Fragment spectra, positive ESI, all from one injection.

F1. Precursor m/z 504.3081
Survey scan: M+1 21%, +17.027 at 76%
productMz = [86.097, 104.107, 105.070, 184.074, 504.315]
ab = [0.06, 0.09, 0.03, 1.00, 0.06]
annotation = ["C5H12N+", "C5H14NO+", "", "C5H15NO4P+", "precursor"]
Annotation: A weak lead: LPC 17:3, C25H46NO7P, [M+H]+. Elutes at 113 s.

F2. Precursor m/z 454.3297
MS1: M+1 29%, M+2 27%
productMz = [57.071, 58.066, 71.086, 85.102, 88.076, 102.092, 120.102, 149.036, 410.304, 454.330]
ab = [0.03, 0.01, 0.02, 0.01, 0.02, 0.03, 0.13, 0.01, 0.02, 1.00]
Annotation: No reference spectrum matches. Tentative formulas, best first: C22H49NO6P+ (score 0.77, explains 84%); C27H45NNaO3+ (score 0.08, explains 84%). If C22H49NO6P+: fragment formulas: 410.304 C20H45NO5P+, 149.036 C5H10O3P+, 120.102 C5H14NO2+, 102.092 C5H12NO+, 88.076 C4H10NO+, 85.102 C6H13+, 71.086 C5H11+, 58.066 C3H8N+, 57.071 C4H9+. Elutes at 56 s.

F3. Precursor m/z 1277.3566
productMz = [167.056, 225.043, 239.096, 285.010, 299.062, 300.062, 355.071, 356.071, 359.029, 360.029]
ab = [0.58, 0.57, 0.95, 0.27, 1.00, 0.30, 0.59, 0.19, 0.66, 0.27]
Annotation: Likely siloxane background ion. Elutes at 19 s.

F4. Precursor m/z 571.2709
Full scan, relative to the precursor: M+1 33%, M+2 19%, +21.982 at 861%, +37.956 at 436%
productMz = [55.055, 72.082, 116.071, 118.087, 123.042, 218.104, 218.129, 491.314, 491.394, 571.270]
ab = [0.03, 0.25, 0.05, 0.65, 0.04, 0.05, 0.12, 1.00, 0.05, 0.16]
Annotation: Ion formula C27H48KO8S+; adduct and structure open. Another ion of the same compound would help confirm this. Elutes at 71 s.

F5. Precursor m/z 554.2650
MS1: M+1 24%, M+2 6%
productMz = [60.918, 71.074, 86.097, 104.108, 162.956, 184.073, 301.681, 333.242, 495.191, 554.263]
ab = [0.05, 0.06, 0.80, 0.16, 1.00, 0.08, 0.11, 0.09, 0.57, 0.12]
annotation = ["", "", "C5H12N+", "C5H14NO+", "C2H5KO4P+", "", "", "", "C23H37KO7P+", "precursor"]
Annotation: A weak lead: LPC 18:4, C26H46NO7P, [M+K]+. Elutes at 107 s.

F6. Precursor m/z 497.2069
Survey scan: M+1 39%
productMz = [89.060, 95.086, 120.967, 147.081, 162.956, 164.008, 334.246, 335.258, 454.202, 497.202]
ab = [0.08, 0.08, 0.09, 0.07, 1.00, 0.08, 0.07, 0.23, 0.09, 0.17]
annotation = ["C4H9O2+", "C7H11+", "", "C10H11O+", "C2H5KO4P+", "", "", "", "", ""]
Annotation: Ion formula probably C23H39KO7P+. Another ion of the same compound would help confirm this. Elutes at 114 s.

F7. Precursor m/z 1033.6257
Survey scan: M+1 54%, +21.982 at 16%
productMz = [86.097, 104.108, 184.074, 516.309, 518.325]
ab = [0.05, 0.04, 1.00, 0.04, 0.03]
annotation = ["C5H12N+", "", "", "", ""]
Annotation: A weak lead: LPC 17:2, C25H48NO7P, [2M+Na]+. Another ion of the same compound would help confirm this. Elutes at 110 s.

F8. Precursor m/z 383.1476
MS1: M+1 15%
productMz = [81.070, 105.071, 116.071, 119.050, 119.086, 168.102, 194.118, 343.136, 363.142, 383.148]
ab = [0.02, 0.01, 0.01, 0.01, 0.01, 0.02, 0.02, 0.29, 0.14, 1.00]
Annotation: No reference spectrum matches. Formula: undetermined. Precursor loses HF to 363.142. Small ions: 81.070 C6H9+. Elutes at 113 s.

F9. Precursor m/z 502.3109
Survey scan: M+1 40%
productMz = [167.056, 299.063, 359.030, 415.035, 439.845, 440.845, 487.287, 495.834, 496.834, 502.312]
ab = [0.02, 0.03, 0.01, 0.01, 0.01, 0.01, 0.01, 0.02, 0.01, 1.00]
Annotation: Likely siloxane background ion. Elutes at 21 s.

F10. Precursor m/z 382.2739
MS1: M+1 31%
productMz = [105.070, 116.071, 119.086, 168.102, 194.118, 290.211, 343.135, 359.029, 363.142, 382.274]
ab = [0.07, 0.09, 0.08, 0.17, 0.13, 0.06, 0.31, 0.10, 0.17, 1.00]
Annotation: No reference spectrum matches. Formula: undetermined. Small ions: 119.086 C9H11+, 116.071 C5H10NO2+, 105.070 C8H9+. Elutes at 115 s.

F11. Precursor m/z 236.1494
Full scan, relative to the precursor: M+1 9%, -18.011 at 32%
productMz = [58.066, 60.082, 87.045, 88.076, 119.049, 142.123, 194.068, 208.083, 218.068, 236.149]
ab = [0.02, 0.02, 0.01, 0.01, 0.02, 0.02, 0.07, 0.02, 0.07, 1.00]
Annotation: Ion formula probably C10H22NO5+. This spectrum alone may not be enough to confirm it. Elutes at 93 s.

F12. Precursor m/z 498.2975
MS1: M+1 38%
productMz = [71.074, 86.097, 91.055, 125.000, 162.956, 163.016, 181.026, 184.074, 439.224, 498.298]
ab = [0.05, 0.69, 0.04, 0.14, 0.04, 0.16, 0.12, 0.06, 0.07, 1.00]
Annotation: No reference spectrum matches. Tentative formulas, best first: C26H45NO6P+ (score 0.52, explains 87%). If right, neutral C26H44NO6P, [M+H]+. If C26H45NO6P+: fragment formulas: 184.074 C5H15NO4P+, 181.026 C5H10O5P+, 163.016 C5H8O4P+, 125.000 C2H6O4P+, 91.055 C7H7+, 86.097 C5H12N+. Elutes at 110 s.

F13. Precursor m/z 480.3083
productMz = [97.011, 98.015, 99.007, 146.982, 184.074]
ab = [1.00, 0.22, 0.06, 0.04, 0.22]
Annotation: Ion formula probably C23H47NO7P+. Some main peaks are unassigned, so the spectrum may be mixed. The spectrum may be mixed. Elutes at 117 s.

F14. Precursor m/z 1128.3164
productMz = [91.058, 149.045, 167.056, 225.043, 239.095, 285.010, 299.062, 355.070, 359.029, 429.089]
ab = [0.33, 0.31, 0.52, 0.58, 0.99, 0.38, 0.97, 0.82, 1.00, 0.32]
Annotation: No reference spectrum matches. Formula: undetermined. Small ions: 149.045 C5H9O5+. Elutes at 121 s.

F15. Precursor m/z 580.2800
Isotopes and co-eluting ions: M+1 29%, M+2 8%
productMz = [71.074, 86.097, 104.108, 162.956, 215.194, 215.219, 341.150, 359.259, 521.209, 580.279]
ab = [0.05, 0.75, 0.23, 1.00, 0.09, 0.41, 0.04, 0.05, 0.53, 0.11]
annotation = ["", "C5H12N+", "C5H14NO+", "C2H5KO4P+", "", "", "", "C23H35O3+", "C25H39KO7P+", "precursor"]
Annotation: A weak lead: LPC 20:5, C28H48NO7P, [M+K]+. Elutes at 119 s.

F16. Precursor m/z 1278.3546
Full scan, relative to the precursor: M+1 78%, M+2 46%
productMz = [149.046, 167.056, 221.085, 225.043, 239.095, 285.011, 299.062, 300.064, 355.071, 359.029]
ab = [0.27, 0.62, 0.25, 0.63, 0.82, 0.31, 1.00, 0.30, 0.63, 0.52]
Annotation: Likely siloxane background ion. Elutes at 7 s.

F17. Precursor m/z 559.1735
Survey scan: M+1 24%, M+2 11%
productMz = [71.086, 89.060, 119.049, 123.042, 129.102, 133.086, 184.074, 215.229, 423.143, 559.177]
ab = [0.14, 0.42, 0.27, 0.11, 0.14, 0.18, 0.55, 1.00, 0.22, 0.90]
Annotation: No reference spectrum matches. Formula: undetermined. Small ions: 89.060 C4H9O2+, 71.086 C5H11+. Commonly read as 89.060 (polyethylene glycol unit), though other structures fit. Elutes at 102 s.

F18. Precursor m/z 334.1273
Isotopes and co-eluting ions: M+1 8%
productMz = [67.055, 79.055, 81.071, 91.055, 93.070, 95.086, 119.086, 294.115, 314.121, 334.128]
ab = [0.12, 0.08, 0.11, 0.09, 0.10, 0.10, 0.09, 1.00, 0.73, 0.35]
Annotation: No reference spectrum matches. Formula: undetermined. Precursor loses HF to 314.121. Small ions: 119.086 C9H11+, 95.086 C7H11+, 93.070 C7H9+, 91.055 C7H7+, 81.071 C6H9+, 79.055 C6H7+, 67.055 C5H7+. Elutes at 112 s.

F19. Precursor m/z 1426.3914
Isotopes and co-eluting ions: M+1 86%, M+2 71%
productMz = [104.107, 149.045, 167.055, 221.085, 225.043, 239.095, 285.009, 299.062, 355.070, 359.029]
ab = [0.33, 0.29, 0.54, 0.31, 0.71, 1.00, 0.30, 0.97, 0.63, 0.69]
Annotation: Likely siloxane background ion. Elutes at 114 s.

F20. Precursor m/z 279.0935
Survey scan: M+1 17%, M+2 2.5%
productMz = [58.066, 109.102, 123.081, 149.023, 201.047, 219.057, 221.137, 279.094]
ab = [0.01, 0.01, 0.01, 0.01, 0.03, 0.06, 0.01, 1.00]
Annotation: Ion formula probably C18H16OP+. Elutes at 55 s.

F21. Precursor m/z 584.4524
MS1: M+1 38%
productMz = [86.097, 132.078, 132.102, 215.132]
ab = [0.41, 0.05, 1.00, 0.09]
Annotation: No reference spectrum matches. Tentative formulas, best first: C33H62NO7+ (score 0.86, explains 83%). If C33H62NO7+: peaks explained: 132.102 C6H14NO2+, 86.097 C5H12N+. Elutes at 71 s.

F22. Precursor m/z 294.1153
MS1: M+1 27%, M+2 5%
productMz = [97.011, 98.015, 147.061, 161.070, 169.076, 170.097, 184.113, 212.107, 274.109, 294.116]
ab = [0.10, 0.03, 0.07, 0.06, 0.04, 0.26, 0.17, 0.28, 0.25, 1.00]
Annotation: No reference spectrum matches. Formula: undetermined. Precursor loses HF to 274.109. Small ions: 170.097 C12H12N+. Elutes at 22 s.

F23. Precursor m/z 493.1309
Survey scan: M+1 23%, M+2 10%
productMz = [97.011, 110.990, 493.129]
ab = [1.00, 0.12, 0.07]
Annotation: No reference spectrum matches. Tentative formulas, best first: C25H26NaO7S+ (score 0.11, explains 91%). Elutes at 50 s.

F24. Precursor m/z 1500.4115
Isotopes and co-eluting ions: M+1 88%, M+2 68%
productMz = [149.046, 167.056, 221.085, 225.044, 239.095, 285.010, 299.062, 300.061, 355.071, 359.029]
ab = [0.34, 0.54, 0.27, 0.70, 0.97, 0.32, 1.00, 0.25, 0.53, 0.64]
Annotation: Likely siloxane background ion. Elutes at 18 s.

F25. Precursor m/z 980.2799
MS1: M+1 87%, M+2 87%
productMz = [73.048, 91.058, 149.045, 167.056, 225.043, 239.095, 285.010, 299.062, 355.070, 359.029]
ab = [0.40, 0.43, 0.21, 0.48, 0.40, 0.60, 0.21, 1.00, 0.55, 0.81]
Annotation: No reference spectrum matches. Formula: undetermined. Small ions: 149.045 C5H9O5+. Elutes at 65 s.

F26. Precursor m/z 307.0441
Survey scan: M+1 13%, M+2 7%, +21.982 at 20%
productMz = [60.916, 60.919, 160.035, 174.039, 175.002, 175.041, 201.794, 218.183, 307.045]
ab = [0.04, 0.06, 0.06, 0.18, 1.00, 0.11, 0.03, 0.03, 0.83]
annotation = ["", "", "", "C4H6N4O4+•", "C5H4KN4O+", "C8H10KNO+•", "", "", "precursor"]
Annotation: [M+K]+ of C10H12N4O5; best candidate, uncertain: Inosine, O=c1nc[nH]c2c1ncn2C1OC(CO)C(O)C1O. Elutes at 70 s.

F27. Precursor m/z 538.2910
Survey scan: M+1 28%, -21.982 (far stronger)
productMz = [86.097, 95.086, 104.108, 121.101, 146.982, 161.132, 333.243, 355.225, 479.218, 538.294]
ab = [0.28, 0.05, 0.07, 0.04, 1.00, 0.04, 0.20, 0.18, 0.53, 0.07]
annotation = ["C5H12N+", "C7H11+", "C5H14NO+", "C9H13+", "C2H5NaO4P+", "", "C21H33O3+", "", "C23H37NaO7P+", "precursor"]
Annotation: Ion C26H46NNaO7P+, likely [M+Na]+ of C26H46NO7P; structure open. Likely class: Glycerophospholipids. Elutes at 109 s.

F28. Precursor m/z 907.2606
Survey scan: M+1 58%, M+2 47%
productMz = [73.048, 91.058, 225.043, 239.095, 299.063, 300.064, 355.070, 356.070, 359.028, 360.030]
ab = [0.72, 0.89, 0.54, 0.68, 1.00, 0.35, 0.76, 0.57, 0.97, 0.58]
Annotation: Likely siloxane background ion. Elutes at 48 s.

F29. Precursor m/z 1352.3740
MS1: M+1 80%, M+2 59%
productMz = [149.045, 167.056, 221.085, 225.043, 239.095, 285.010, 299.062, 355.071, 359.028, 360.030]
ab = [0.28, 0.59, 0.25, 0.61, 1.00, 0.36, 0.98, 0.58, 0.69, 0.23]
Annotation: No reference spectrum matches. Formula: undetermined. Small ions: 149.045 C5H9O5+. Elutes at 54 s.

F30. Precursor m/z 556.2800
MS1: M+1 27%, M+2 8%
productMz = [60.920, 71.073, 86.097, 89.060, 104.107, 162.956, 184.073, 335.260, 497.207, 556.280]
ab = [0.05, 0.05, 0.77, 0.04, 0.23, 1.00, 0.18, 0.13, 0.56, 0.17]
annotation = ["", "", "C5H12N+", "", "C5H14NO+", "C2H5KO4P+", "", "C21H35O3+", "C23H39KO7P+", "precursor"]
Annotation: A weak lead: LPC 18:3, C26H48NO7P, [M+K]+. Another ion of the same compound would help confirm this. Elutes at 122 s.

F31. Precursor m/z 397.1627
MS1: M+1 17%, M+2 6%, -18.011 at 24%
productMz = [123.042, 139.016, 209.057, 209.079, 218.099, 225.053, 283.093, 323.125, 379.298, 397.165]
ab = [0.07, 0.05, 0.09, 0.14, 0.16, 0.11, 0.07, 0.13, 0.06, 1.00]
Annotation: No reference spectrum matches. Formula: undetermined. Elutes at 78 s.

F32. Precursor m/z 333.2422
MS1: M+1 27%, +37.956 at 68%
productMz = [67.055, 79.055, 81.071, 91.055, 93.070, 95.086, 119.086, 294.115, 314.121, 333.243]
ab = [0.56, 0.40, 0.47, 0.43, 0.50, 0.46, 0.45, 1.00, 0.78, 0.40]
annotation = ["C5H7+", "C6H7+", "C6H9+", "C7H7+", "C7H9+", "C7H11+", "C9H11+", "", "", "precursor"]
Annotation: Ion formula C21H33O3+; adduct and structure open. Possibly formed in the source. Elutes at 116 s.

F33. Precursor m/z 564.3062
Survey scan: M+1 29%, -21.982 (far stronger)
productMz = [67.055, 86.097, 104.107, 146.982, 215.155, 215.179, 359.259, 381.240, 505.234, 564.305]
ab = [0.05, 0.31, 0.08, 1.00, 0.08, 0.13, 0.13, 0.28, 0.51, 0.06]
annotation = ["C5H7+", "C5H12N+", "C5H14NO+", "C2H5NaO4P+", "", "", "", "", "C25H39NaO7P+", "precursor"]
Annotation: Probably LPC 20:5, C28H48NO7P, as [M+Na]+. Elutes at 118 s.

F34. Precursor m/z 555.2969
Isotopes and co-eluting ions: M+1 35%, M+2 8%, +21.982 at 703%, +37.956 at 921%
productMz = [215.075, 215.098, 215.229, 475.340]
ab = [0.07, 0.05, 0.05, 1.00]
annotation = ["C10H15O3S+", "", "", "C27H48NaO5+"]
Annotation: Ion formula probably C27H48NaO8S+. Likely class: Steroids and steroid derivatives. Elutes at 70 s.
Possible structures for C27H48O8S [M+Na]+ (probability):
CC(CCCC(CO)CO)C1CCC2C3C(O)CC4CC(OS(=O)(=O)O)CCC4(C)C3CC(O)C12C, p=17%
5b-Cyprinol sulfate, CC(CCCC(CO)COS(=O)(=O)O)C1CCC2C3C(O)CC4CC(O)CCC4(C)C3CC(O)C12C, p=9%
other, p=74%

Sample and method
Species: Danio rerio
Mass spectrometer: Thermo Q Exactive HF-X Orbitrap
This injection: material: muscle; genotype: wild type; method: reversed phase C18, positive/negative switching, lipidomics; time: 4 weeks; chromatography: Reversed phase; ACQUITY UPLC BEH C18 (100 x 2.1mm,1.7um)
Title: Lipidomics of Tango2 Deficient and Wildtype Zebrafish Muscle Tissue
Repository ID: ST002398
